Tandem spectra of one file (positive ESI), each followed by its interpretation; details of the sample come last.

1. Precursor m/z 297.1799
strong: 121.065 [C8H9O+ loss of C7H16N2O3] | medium: 103.123 [C5H15N2+ loss of C10H10O4], 86.096 [C5H12N+], 138.091 [C8H12NO+ loss of C7H13NO3], 297.179 [C15H25N2O4+ precursor], 234.112 [C13H16NO3+ loss of C2H9NO], 103.039 [C4H7O3+ loss of C11H18N2O], 262.107, 104.070 [C4H10NO2+ loss of C11H15NO2], 280.118
Best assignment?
Ion formula probably C15H25N2O4+. Class: Carboxylic acids and derivatives. Retention time: 0.5 min.

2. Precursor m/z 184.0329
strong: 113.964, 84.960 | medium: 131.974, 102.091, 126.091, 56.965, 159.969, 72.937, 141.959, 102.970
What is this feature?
No confident formula. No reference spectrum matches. Retention time: 0.7 min.

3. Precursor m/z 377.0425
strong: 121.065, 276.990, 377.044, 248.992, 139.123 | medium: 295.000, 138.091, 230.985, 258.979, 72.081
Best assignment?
Neutral losses: C6H10O4 to 230.985. Fragments with one fitting formula: 139.123 C8H15N2+, 138.091 C8H12NO+, 121.065 C8H9O+, 72.081 C4H10N+. No confident formula. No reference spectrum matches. Retention time: 0.7 min.

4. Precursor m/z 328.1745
strong: 178.086 [C10H12NO2+ loss of C6H14O4], 89.060 [C4H9O2+], 328.176 [C16H26NO6+ precursor] | medium: 133.086, 239.149 [C10H23O6+ loss of C6H3N] | weak: 161.059 [C10H9O2+ loss of C6H17NO4], 204.933, 103.039 [C4H7O3+], 143.049 [C10H7O+ loss of C6H19NO5], 177.112 [C8H17O4+ loss of C8H9NO2]
Best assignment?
Ion C16H26NO6+, likely [M+H]+ of C16H25NO6; structure open. Retention time: 0.7 min.
Chance of each structure for C16H25NO6 [M+H]+: CC(=O)Nc1ccc(OCCOCCOCCOCCO)cc1, p=0.14 | something else, p=0.86

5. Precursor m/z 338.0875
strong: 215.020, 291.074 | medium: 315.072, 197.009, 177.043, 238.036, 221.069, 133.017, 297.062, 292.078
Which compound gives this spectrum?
No confident formula. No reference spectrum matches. Retention time: 0.7 min.

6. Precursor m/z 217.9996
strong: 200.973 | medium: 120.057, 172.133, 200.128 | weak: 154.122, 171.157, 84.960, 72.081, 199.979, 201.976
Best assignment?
Neutral losses: NH3 to 200.973. No confident formula. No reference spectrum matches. Retention time: 1.0 min.

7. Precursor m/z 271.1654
strong: 209.128 [C11H17N2O2+ loss of C2H6O2], 271.165 [C13H23N2O4+ precursor] | medium: 109.076 [C6H9N2+ loss of C7H14O4], 101.060 [C5H9O2+ loss of C8H14N2O2] | weak: 103.039 [C4H7O3+ loss of C9H16N2O], 192.910, 84.960, 89.060 [C4H9O2+ loss of C9H14N2O2], 248.900, 87.044 [C4H7O2+ loss of C9H16N2O2]
Which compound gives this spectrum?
Ion C13H23N2O4+, likely [M+H]+ of C13H22N2O4; structure open. A better scan would help confirm this. Retention time: 1.0 min.

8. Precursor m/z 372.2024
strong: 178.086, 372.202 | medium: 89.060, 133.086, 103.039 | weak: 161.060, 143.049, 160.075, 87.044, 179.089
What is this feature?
Fragments with one fitting formula: 103.039 C4H7O3+, 89.060 C4H9O2+. Possible markers: 89.060 (polyethylene glycol unit). Formula candidates: C18H30NO7+ (score 0.14, explains 84%). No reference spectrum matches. Retention time: 1.0 min.

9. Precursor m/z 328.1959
strong: 89.060 [C4H9O2+], 133.086 | medium: 103.039 [C4H7O3+], 178.086 [C10H12NO2+ loss of C3H18O6], 283.174 [C12H27O7+ loss of CH3NO], 177.112 [C8H17O4+ loss of C5H13NO4], 87.044 [C4H7O2+], 297.153 [C12H25O8+ loss of CH5N] | weak: 131.070 [C6H11O3+ loss of C7H19NO5], 147.065 [C6H11O4+ loss of C7H19NO4]
Best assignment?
Ion formula probably C13H30NO8+. Retention time: 1.0 min.

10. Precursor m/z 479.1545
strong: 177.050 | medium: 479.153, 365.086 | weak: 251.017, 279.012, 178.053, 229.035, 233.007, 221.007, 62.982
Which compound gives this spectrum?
No confident formula. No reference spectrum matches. Retention time: 1.6 min.

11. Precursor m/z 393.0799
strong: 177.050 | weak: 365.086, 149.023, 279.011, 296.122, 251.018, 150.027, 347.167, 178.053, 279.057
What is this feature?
Formula candidates: C12H18N4O9P+ (score 0.37, explains 78%). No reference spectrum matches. Retention time: 1.6 min.

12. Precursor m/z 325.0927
strong: 229.036 | medium: 211.025, 183.030 | weak: 87.044 [C4H7O2+], 225.123, 247.047 [C10H7N4O4+ loss of C6H6], 96.957, 211.144, 139.086, 189.044
Identity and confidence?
Ion formula probably C16H13N4O4+. Retention time: 1.7 min.

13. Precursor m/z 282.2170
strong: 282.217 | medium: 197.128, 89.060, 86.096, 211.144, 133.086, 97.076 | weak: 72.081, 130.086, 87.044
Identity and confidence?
Fragments with one fitting formula: 130.086 C6H12NO2+, 97.076 C5H9N2+, 89.060 C4H9O2+, 87.044 C4H7O2+, 86.096 C5H12N+, 72.081 C4H10N+. Possible markers: 89.060 (polyethylene glycol unit), 86.096 (leucine or isoleucine immonium). No confident formula. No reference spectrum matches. Retention time: 1.7 min.

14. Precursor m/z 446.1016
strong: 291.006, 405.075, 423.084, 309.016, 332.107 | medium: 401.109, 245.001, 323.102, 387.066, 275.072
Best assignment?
No confident formula. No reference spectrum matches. Retention time: 1.8 min.

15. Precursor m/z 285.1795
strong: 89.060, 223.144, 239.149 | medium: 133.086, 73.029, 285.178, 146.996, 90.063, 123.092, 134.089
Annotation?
Fragments with one fitting formula: 123.092 C7H11N2+, 89.060 C4H9O2+, 73.029 C3H5O2+. Possible markers: 89.060 (polyethylene glycol unit). No confident formula. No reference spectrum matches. Retention time: 1.8 min.

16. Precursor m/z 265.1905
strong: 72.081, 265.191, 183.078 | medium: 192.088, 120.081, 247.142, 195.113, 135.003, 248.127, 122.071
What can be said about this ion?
Ion formula probably C15H25N2O2+. Retention time: 1.9 min.

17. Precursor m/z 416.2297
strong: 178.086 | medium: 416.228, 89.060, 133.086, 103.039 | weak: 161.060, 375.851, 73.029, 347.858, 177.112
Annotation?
Fragments with one fitting formula: 103.039 C4H7O3+, 89.060 C4H9O2+, 73.029 C3H5O2+. Possible markers: 89.060 (polyethylene glycol unit). No confident formula. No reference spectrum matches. Retention time: 1.9 min.

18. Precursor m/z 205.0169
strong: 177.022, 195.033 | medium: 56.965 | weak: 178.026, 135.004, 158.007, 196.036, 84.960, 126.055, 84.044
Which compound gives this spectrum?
Probably not a sample metabolite as such: calcium adduct ion, CaC9H9O3+. Retention time: 2.2 min.

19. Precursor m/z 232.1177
strong: 86.096 [C5H12N+ loss of C5H6O5], 232.116 [C10H18NO5+ precursor], 144.044 [C9H6NO+ loss of CH12O4], 145.076, 111.092 | medium: 213.102, 186.112 [C9H16NO3+ loss of CH2O2], 121.065 [C8H9O+ loss of C2H9NO4], 87.044 [C4H7O2+ loss of C6H11NO3], 101.023 [C4H5O3+ loss of C6H13NO2]
Annotation?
Ion C10H18NO5+, likely [M+H]+ of C10H17NO5; structure open. Class: Carboxylic acids and derivatives. Retention time: 2.3 min.
Chance of each structure for C10H17NO5 [M+H]+: 2-(3-carboxypropanoylamino)-3-methylpentanoic acid, CCC(C)C(NC(=O)CCC(=O)O)C(=O)O, p=0.43 | N-succinyl-leucine, CC(C)CC(NC(=O)CCC(=O)O)C(=O)O, p=0.25 | something else, p=0.32

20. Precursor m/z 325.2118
strong: 325.211 [C17H29N2O4+ precursor], 89.060 | medium: 133.086, 225.160 [C12H21N2O2+ loss of C5H8O2] | weak: 115.075 [C6H11O2+], 87.044 [C4H7O2+], 177.112, 125.107 [C7H13N2+], 211.144 [C11H19N2O2+ loss of C6H10O2], 221.139
Annotation?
Ion formula probably C17H29N2O4+. Retention time: 2.6 min.

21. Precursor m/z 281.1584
strong: 131.070 [C6H11O3+ loss of C6H14O4], 103.039 [C4H7O3+ loss of C8H18O4] | medium: 234.951, 257.967, 89.060 [C4H9O2+ loss of C8H16O5], 253.036, 133.086, 239.089, 87.044 [C4H7O2+ loss of C8H18O5] | weak: 121.065 [C8H9O+ loss of C4H16O6]
Best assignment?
[M+H]+ of C12H24O7; best candidate, uncertain: CCOC(=O)COCCOCCOCCOCCO. Class: Carboxylic acids and derivatives. Retention time: 2.6 min.
Chance of each structure for C12H24O7 [M+H]+: CCOC(=O)COCCOCCOCCOCCO, p=0.61 | something else, p=0.39

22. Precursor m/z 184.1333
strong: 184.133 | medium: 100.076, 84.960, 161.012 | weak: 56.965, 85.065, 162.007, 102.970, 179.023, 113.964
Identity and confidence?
Ion C10H18NO2+, likely [M+H]+ of C10H17NO2; structure open. Retention time: 2.6 min.

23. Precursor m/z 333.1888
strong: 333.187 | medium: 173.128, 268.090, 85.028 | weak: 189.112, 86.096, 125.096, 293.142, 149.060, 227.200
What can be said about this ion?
Fragments with one fitting formula: 173.128 C8H17N2O2+, 125.096 C8H13O+, 86.096 C5H12N+, 85.028 C4H5O2+. Possible markers: 86.096 (leucine or isoleucine immonium). No confident formula. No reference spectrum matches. Retention time: 2.7 min.

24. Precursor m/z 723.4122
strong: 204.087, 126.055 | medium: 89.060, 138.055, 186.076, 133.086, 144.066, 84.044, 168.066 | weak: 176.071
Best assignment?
Fragments with one fitting formula: 168.066 C8H10NO3+, 144.066 C6H10NO3+, 138.055 C7H8NO2+, 126.055 C6H8NO2+, 89.060 C4H9O2+, 84.044 C4H6NO+. Possible markers: 89.060 (polyethylene glycol unit), 84.044 (glutamate or glutamine fragment). No confident formula. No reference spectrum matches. Retention time: 2.8 min.

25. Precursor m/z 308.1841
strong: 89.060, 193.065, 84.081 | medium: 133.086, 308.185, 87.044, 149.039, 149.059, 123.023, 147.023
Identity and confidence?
Fragments with one fitting formula: 89.060 C4H9O2+, 87.044 C4H7O2+, 84.081 C5H10N+. Possible markers: 89.060 (polyethylene glycol unit), 84.081 (lysine or pipecolate immonium). Formula candidates: C17H26NO4+ (score 0.16, explains 63%). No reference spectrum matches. Retention time: 2.9 min.

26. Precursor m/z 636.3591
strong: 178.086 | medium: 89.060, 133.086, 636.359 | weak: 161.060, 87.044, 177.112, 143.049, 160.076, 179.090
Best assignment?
Formula candidates: C30H54NO13+ (score 0.55, explains 96%). If right, neutral C30H50O13, [M+NH4]+. Under C30H54NO13+: peaks explained: 178.086 C10H12NO2+, 177.112 C8H17O4+, 161.060 C10H9O2+, 160.076 C10H10NO+, 143.049 C10H7O+, 89.060 C4H9O2+, 87.044 C4H7O2+. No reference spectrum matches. Retention time: 2.9 min.

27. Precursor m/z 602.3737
strong: 89.060 [C4H9O2+], 330.161 [C23H22O2+•], 133.086 | medium: 249.042, 293.143, 205.016, 179.000, 293.067 | weak: 294.071, 337.094
What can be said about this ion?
[M+NH4]+ of C27H52O13; best candidate, uncertain: C#CCOCCOCCOCCOCCOCCOCCOCCOCCOCCOCCOCCOCCO. Retention time: 2.9 min.
Chance of each structure for C27H52O13 [M+NH4]+: C#CCOCCOCCOCCOCCOCCOCCOCCOCCOCCOCCOCCOCCO, p=0.66 | something else, p=0.34

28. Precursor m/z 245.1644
strong: 245.165 [C15H21N2O+ precursor] | medium: 121.065 [C8H9O+ loss of C7H12N2], 125.107 [C7H13N2+ loss of C8H8O] | weak: 130.086, 86.096 [C5H12N+ loss of C10H9NO], 93.070 [C7H9+ loss of C8H12N2O], 84.081 [C5H10N+ loss of C10H11NO], 84.960, 112.076, 217.075
Best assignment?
Ion C15H21N2O+, likely [M+H]+ of C15H20N2O; structure open. A better scan would help confirm this. Retention time: 3.0 min.

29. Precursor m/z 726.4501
strong: 89.060 [C4H9O2+], 133.086 | medium: 87.044 [C4H7O2+], 657.365, 177.112 [C8H17O4+], 658.369, 101.060 [C5H9O2+] | weak: 145.086 [C7H13O3+], 131.070 [C6H11O3+], 447.348
Identity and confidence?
Ion C31H68NO17+, likely [M+NH4]+ of C31H64O17; structure open. Class: Glycerolipids. Retention time: 3.1 min.
Chance of each structure for C31H64O17 [M+NH4]+: OCCOCCOCCOCCOCCOCCOCCOCC(O)COCCOCCOCCOCCOCCOCCOCCO (in silico), p=0.07 | OCCOCCOCCOCCOCCOCCOCCOCCOCC(O)COCCOCCOCCOCCOCCOCCO (in silico), p=0.03 | something else, p=0.90

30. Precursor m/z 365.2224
strong: 365.223 [C23H29N2O2+ precursor] | medium: 121.065 [C8H9O+], 245.165 [C15H21N2O+ loss of C8H8O] | weak: 125.107 [C7H13N2+], 93.070 [C7H9+], 89.060, 246.167, 122.068, 87.044, 91.054
Best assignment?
Ion C23H29N2O2+, likely [M+H]+ of C23H28N2O2; structure open. Retention time: 3.7 min.

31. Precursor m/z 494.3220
strong: 494.323 [C29H45NNaO4+ precursor], 86.096 [C5H12N+] | medium: 89.060, 110.071, 151.050, 465.251, 406.307 [C26H41NNaO+ loss of C3H4O3], 152.082, 185.165, 133.085
Which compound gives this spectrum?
Ion formula probably C29H45NNaO4+. This ion alone may not settle the call. Retention time: 4.8 min.

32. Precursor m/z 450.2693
strong: 137.046, 85.065 [C5H9O+] | medium: 143.106 [C8H15O2+], 133.101, 175.148 [C13H19+], 109.101 [C8H13+], 153.041, 95.085 [C7H11+], 193.159 [C13H21O+], 89.060 [C4H9O2+]
Identity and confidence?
Ion C21H40NO9+, likely [M+NH4]+ of C21H36O9; structure open. Retention time: 4.8 min.

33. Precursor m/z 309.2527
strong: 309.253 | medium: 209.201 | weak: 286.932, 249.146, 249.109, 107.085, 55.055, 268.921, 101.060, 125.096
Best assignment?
Fragments with one fitting formula: 125.096 C8H13O+, 107.085 C8H11+, 101.060 C5H9O2+, 55.055 C4H7+. No confident formula. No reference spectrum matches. Retention time: 4.8 min.

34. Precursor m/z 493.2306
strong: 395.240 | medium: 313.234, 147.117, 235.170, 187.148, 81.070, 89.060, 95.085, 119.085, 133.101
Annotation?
Fragments with one fitting formula: 147.117 C11H15+, 119.085 C9H11+, 95.085 C7H11+, 89.060 C4H9O2+, 81.070 C6H9+. Possible markers: 89.060 (polyethylene glycol unit). No confident formula. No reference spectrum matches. Retention time: 5.2 min.

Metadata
Organism: Homo sapiens
Mass spectrometer: Q Exactive
Study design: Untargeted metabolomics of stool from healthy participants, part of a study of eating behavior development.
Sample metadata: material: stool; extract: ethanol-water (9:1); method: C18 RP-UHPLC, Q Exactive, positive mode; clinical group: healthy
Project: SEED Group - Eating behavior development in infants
